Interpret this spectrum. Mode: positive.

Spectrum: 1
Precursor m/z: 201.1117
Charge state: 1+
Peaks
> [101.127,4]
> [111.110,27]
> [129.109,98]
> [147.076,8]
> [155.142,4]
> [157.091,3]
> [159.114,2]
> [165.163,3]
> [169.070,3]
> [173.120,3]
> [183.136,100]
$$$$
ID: Tentative composition C10H17O4+. This scan alone may not settle the call. Some main peaks are unassigned, so the spectrum may be mixed. RT 5.0 min.

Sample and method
Sample origin: Homo sapiens
Acquired on: LTQ Orbitrap Velos (Thermo Scientific)
Material: maternal plasma
Dataset: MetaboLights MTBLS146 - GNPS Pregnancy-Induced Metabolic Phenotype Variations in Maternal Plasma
Tags: Homo sapiens
